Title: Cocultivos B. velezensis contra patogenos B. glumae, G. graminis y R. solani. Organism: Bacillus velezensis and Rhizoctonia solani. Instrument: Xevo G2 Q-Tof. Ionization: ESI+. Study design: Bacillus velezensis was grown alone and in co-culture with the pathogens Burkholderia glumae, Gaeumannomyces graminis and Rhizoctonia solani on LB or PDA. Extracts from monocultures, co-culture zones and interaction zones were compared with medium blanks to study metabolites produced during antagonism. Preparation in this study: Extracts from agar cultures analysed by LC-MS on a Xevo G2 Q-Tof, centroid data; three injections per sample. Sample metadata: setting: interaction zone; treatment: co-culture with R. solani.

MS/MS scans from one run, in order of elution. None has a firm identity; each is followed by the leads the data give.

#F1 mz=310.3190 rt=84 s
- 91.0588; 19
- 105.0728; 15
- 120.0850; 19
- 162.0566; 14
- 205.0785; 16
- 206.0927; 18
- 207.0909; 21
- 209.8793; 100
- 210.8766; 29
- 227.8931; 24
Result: No formula scored well. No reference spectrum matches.

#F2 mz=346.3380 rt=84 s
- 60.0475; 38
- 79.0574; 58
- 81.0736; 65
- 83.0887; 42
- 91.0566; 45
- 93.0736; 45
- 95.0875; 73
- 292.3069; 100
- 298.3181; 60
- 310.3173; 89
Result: Losses from the precursor: 2 H2O to 310.3173. No formula scored well. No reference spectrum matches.

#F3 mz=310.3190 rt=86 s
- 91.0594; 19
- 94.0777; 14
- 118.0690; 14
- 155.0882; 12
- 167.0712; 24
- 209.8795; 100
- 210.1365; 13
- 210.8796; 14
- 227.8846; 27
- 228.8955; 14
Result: No formula scored well. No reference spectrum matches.

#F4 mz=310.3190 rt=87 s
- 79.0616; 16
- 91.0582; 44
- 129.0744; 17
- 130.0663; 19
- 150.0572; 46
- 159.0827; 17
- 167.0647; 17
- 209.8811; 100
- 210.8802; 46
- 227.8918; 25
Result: No formula scored well. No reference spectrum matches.

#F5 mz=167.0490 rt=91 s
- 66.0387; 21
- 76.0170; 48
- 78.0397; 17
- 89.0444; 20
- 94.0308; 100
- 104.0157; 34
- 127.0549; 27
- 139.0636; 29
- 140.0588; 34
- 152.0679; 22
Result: By mass alone: 127.0549 C10H7+. No formula scored well. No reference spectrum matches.

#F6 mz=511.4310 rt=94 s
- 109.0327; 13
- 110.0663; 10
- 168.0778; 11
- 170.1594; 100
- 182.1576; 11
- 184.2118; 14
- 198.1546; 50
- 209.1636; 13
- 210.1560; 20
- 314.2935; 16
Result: By mass alone: 168.0778 C7H10N3O2+. No formula scored well. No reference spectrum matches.

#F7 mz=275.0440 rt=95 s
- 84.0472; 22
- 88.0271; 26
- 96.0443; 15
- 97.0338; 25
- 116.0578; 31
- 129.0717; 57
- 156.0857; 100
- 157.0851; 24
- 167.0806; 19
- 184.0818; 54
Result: No formula scored well. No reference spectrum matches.

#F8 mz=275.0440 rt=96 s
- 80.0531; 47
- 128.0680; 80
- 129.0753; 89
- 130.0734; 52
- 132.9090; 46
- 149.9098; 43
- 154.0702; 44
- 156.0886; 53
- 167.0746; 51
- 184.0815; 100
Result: No formula scored well. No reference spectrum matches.

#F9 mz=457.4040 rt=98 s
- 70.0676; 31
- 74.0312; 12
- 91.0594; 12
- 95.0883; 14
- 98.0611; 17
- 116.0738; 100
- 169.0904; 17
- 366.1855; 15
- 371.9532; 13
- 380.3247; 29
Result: By mass alone: 98.0611 C5H8NO+. No formula scored well. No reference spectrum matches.

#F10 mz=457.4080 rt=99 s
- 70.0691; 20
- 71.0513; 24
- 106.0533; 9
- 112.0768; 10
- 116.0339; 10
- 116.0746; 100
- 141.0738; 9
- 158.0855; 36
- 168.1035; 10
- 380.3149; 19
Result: By mass alone: 112.0768 C6H10NO+. No formula scored well. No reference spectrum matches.

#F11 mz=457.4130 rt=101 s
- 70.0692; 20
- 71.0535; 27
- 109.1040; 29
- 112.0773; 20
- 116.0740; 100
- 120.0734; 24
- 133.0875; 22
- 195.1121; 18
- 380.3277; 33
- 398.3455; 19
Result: By mass alone: 133.0875 C6H13O3+. No formula scored well. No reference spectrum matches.

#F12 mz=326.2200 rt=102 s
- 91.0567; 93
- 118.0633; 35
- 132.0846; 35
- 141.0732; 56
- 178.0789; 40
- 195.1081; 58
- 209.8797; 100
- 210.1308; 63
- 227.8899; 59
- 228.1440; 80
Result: No formula scored well. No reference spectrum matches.

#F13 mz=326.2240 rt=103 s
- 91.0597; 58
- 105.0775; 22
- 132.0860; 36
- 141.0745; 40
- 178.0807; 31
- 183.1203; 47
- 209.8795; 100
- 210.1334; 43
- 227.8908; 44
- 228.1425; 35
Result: No formula scored well. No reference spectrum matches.

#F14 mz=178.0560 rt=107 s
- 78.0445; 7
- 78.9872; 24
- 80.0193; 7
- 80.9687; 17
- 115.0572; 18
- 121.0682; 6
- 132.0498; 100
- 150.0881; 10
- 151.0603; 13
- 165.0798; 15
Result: Losses from the precursor: CH2O2 to 132.0498. No formula scored well. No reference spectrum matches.

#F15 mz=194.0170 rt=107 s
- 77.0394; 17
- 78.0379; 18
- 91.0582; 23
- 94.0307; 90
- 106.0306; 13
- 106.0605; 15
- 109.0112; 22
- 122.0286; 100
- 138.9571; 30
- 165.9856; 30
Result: Losses from the precursor: C2H4 to 165.9856. No formula scored well. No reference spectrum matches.

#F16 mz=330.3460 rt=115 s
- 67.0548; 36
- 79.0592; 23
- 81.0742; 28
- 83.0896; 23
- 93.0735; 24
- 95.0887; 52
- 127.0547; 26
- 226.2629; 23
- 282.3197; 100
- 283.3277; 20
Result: By mass alone: 127.0547 C10H7+, 67.0548 C5H7+. No formula scored well. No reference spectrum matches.

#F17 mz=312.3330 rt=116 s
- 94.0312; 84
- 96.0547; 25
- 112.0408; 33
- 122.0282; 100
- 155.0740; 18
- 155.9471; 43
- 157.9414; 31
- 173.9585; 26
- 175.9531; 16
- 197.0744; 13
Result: By mass alone: 112.0408 C5H6NO2+. No formula scored well. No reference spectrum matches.

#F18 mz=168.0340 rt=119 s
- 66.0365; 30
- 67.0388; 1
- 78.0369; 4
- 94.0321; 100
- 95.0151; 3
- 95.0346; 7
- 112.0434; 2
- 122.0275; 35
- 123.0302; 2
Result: Losses from the precursor: CH2O2 to 122.0275, C2H2O3 to 94.0321. Candidate ion formulas, none certain: C4H10NO4S+, score 0.96. The first would be C4H9NO4S as [M+H]+. Under C4H10NO4S+: fragment formulas: 122.0275 C3H8NO2S+, 94.0321 C2H8NOS+, 78.0369 C2H8NS+. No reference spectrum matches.

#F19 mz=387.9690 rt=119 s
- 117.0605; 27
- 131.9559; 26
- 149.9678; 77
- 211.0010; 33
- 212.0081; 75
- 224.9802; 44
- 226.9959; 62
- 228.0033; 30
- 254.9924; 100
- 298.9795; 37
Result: Likely metal adduct ion. Confidence 0.52.

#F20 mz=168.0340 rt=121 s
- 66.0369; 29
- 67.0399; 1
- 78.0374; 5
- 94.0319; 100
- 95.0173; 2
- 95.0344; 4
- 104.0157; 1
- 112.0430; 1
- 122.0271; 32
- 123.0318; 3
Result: Losses from the precursor: CH2O2 to 122.0271, C2H2O3 to 94.0319. No formula scored well. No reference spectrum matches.

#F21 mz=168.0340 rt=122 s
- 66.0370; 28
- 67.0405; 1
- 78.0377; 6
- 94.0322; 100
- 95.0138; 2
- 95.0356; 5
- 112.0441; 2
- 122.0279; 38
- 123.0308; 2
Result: Losses from the precursor: CH2O2 to 122.0279, C2H2O3 to 94.0322. Candidate ion formulas, none certain: C4H10NO4S+, score 0.95. The first would be C4H9NO4S as [M+H]+. Under C4H10NO4S+: fragment formulas: 122.0279 C3H8NO2S+, 94.0322 C2H8NOS+, 78.0377 C2H8NS+. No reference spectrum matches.

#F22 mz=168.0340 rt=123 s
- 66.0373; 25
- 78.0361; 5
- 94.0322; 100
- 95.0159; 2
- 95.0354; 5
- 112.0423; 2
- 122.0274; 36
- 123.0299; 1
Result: Losses from the precursor: CH2O2 to 122.0274, C2H2O3 to 94.0322. Candidate ion formulas, none certain: C4H10NO4S+, score 0.94. The first would be C4H9NO4S as [M+H]+. Under C4H10NO4S+: peaks explained: 122.0274 C3H8NO2S+, 94.0322 C2H8NOS+. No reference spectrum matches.

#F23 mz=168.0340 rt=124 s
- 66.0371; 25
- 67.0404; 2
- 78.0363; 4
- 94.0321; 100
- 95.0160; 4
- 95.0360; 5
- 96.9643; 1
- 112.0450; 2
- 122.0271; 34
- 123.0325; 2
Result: Losses from the precursor: CH2O2 to 122.0271, C2H2O3 to 94.0321. No formula scored well. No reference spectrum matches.

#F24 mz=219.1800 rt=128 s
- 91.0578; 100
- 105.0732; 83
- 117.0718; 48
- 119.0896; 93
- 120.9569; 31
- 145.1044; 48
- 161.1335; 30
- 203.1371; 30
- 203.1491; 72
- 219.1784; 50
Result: No formula scored well. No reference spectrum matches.

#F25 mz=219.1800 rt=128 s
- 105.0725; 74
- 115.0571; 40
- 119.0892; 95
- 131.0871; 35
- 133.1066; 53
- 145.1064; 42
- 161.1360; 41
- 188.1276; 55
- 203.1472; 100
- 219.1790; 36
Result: No formula scored well. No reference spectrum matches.

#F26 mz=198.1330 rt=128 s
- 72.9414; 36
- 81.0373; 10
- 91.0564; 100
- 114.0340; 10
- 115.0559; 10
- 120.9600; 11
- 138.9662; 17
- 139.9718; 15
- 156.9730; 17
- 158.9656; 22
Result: Best ion formula, uncertain: C11H20NS+. This scan alone may not settle the call. Much of the strong signal is not assigned to this ion.

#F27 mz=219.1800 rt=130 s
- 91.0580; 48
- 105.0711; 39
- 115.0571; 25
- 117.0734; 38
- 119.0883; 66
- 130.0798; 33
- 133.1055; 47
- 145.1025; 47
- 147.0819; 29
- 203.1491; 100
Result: No formula scored well. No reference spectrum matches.

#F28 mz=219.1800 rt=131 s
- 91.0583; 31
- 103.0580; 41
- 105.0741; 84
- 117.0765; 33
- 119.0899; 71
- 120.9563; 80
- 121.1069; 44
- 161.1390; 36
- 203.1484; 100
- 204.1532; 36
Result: No formula scored well. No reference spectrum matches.

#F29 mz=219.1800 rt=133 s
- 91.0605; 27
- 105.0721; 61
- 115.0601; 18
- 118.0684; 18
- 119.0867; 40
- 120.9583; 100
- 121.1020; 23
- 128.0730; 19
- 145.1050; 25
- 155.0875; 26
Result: No formula scored well. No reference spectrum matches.

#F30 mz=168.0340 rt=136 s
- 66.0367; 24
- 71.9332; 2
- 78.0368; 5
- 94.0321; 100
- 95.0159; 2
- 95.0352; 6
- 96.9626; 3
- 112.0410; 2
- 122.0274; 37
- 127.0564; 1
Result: Losses from the precursor: CH2O2 to 122.0274, C2H2O3 to 94.0321. Candidate ion formulas, none certain: C4H10NO4S+, score 0.95. The first would be C4H9NO4S as [M+H]+. Under C4H10NO4S+: assigned ions: 122.0274 C3H8NO2S+, 94.0321 C2H8NOS+, 78.0368 C2H8NS+. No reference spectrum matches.
